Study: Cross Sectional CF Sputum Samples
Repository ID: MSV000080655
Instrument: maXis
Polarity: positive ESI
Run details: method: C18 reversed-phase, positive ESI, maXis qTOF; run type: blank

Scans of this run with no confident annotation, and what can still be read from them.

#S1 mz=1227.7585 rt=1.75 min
above 20% of base peak: 366.1393 [C14H24NO10+]
5-20%: 204.0885 [C11H12N2O2+•]	368.1422	528.1946	520.5052	168.0655 [C8H10NO3+]	367.1396	844.6232	682.6014	126.0576	999.8026	441.1858	460.1326	1021.3259	209.0991	725.5466	726.6854	246.0188	837.5814 [C46H81N2O11+]	845.6030 [C46H85O13+]	249.0901 [C17H13O2+]	322.1334	521.4987	671.5079	782.4167 [C36H64NO17+]	311.1961 [C16H27N2O4+]	405.3073	502.4842 [C30H64NO4+]
Annotation?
Likely formula C60H110N2O23 ([M+H]+, ion C60H111N2O23+). Class: Sphingolipids.
Possible structures for C60H110N2O23 [M+H]+ (probability): Gb4Cer d18:1/16:0, CCCCCCCCCCCCCC=CC(O)C(COC1OC(CO)C(OC2OC(CO)C(OC3OC(CO)C(O)C(OC4OC(CO)C(O)C(O)C4NC(C)=O)C3O)C(O)C2O)C(O)C1O)NC(=O)CCCCCCCCCCCCCCC: 10% | GA1 d18:1/16:0, CCCCCCCCCCCCCC=CC(O)C(COC1OC(CO)C(OC2OC(CO)C(OC3OC(CO)C(O)C(OC4OC(CO)C(O)C(O)C4O)C3NC(C)=O)C(O)C2O)C(O)C1O)NC(=O)CCCCCCCCCCCCCCC: 9% | GA1 d18:0/28:5, CCCCCCC=CCCCCCCCC(=O)NC(COC1OC(CO)C(OC2OC(CO)C(OC3OC(CO)C(O)C(OC4OC(CO)C(O)C(O)C4O)C3NC(C)=O)C(O)C2O)C(O)C1O)C(O)CCCCCCCCCCCCCCC: 5% | GA1 d20:0/14:1, CCCCC=CCCCCCCCC(=O)NC(COC1OC(CO)C(OC2OC(CO)C(OC3OC(CO)C(O)C(OC4OC(CO)C(O)C(O)C4O)C3NC(C)=O)C(O)C2O)C(O)C1O)C(O)CCCCCCCCCCCCCCCCC: 5% | GA1 d18:0/32:6, CCCCCCCCCC=CCCCCC(=O)NC(COC1OC(CO)C(OC2OC(CO)C(OC3OC(CO)C(O)C(OC4OC(CO)C(O)C(O)C4O)C3NC(C)=O)C(O)C2O)C(O)C1O)C(O)CCCCCCCCCCCCCCC: 4% | none of these: 67%

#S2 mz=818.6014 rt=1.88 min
above 20% of base peak: 184.0732	818.6074 [C48H85NO7P+ (precursor)]	760.5226 [C44H75NO7P+ (loss of C4H10)]
5-20%: 759.5341 [C45H76O7P+ (loss of C3H9N)]	635.5252	146.9805	185.0724	629.5433	636.5438	756.4945
below 5%: 116.1381	346.0445	613.5515 [C41H73O3+]	318.0111	637.5437	123.1188	761.5345	228.0384	98.9884	124.1266	376.9002	692.5369 [C41H75NO5P+]	779.0886	632.5094	752.5085	164.9892	281.1313	321.0884
Identity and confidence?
Probably PC O-40:7, C48H84NO7P, as [M+H]+.

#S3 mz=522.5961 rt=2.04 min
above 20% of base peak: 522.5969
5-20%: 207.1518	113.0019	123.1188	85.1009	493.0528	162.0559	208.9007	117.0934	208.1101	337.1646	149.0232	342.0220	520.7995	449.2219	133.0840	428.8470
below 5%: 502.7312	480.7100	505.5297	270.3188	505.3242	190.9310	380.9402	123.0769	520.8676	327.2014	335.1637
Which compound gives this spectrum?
Ion formula probably C36H76N+.

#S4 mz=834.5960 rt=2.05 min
above 20% of base peak: 184.0726	361.2759	775.5323 [C45H76O8P+ (loss of C3H9N)]	834.5979 [C48H85NO8P+ (precursor)]	146.9813	651.5314	697.5272
5-20%: 774.5444 [C45H77NO7P+ (loss of C3H8O)]	387.2893 [C25H39O3+]	514.4542	748.4899 [C42H71NO8P+ (loss of C6H14)]	162.9808	629.5529	767.5962 [C45H84O7P+ (loss of C3HNO)]	185.0852	239.8530	143.0824	87.0985	91.0551 [C7H7+]	125.0008 [C2H6O4P+]	561.5223 [C37H69O3+]	121.1022 [C9H13+]	270.9791	113.1287	422.2408	415.2483	93.0730	119.0829
What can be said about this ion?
Tentatively the lipid PC 40:6 (C48H84NO8P, [M+H]+).

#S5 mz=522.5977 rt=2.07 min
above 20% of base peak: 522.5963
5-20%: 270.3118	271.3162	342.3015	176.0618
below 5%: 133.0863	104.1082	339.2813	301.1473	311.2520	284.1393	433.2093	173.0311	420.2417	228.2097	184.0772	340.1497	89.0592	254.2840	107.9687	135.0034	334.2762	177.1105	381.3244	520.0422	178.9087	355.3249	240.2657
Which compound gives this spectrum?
Small ions: 133.0863 C6H13O3+, 89.0592 C4H9O2+. Possible markers: 133.0863 (polyethylene glycol unit), 89.0592 (polyethylene glycol unit). No confident formula. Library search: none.

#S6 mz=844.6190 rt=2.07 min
above 20% of base peak: 184.0732	844.6243 [C48H88NNaO7P+ (precursor)]	785.5469 [C45H79NaO7P+ (loss of C3H9N)]	638.4520	786.5457 [C44H78NNaO7P+ (loss of C4H10)]	697.5338	661.5460	783.5575	141.1275 [C9H17O+]	183.8426
5-20%: 147.9864	235.1292 [C12H20NaO3+]	705.0386	785.0930	81.0338 [C5H5O+]	146.9824	723.5054	185.0773	560.3937	135.0219	420.9265	799.3774	408.4266	583.5164 [C34H73NaO3P+]	640.5815	663.5468	667.4803 [C40H69NaO4P+]	159.1237
What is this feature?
Ion formula probably C48H88NNaO7P+. Class: Glycerophospholipids. Another ion of the same compound would help confirm this.

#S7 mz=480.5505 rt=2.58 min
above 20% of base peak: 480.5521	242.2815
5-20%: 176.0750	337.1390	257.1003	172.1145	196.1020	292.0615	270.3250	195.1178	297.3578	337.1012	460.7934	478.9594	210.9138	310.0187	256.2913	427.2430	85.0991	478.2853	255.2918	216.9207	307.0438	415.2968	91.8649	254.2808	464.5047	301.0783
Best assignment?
Ion formula probably C33H70N+. Some main peaks are unassigned, so the spectrum may be mixed.

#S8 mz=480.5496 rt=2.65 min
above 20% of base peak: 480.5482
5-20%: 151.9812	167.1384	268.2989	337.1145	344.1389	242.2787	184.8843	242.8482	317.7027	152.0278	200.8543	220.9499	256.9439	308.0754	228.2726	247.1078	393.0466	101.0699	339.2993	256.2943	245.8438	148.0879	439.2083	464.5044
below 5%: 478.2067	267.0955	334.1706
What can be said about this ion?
Ion formula probably C33H70N+.

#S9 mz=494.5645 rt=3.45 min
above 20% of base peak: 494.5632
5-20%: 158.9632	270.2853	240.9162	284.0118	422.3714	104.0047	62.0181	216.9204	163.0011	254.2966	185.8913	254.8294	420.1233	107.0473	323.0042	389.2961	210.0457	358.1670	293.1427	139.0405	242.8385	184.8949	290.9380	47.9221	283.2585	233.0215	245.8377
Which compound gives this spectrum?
Ion formula probably C34H72N+.

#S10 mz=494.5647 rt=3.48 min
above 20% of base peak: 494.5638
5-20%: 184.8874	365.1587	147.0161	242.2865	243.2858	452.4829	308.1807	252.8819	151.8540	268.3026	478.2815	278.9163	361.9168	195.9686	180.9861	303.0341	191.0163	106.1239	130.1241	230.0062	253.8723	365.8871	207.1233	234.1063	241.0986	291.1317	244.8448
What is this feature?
Ion formula probably C34H72N+.

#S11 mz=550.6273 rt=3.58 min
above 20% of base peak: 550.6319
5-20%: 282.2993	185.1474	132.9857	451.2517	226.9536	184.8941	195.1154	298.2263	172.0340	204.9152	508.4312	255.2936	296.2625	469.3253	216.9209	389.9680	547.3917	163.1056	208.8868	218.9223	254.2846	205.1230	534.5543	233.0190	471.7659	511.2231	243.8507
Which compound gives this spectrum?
Ion formula probably C38H80N+. Some main peaks are unassigned, so the spectrum may be mixed.

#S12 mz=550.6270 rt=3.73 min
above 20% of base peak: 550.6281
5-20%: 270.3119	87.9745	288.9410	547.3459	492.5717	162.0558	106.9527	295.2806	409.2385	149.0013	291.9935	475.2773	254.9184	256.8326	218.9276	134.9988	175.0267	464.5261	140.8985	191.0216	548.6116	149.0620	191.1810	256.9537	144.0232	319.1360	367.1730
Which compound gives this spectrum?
Ion formula probably C38H80N+. Some main peaks are unassigned, so the spectrum may be mixed.

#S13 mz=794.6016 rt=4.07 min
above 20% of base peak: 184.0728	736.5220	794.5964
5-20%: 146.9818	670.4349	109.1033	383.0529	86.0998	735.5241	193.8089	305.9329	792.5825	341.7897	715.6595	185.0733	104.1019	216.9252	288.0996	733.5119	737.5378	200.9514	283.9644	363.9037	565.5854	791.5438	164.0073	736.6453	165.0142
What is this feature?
Ion formula probably C46H85NO7P+. A better scan would help confirm this.

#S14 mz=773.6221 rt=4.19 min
above 20% of base peak: 184.0731
5-20%: 390.7997	226.9585	216.9260	773.6122 [C43H86N2O7P+ (precursor)]	124.9974 [C4HN2O3+]	254.0494	185.0743	362.9381	570.8368	57.9647	159.8667	578.4230	641.5393	133.1046	437.1944	770.5944	298.9813	274.8804	332.9110	292.9352	660.6003	212.0036	374.8038	302.0275	305.9961	454.8768	711.5205
Which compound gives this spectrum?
Tentatively the lipid SM 38:2;O3 (C43H85N2O7P, [M+H]+). A better scan would help confirm this.
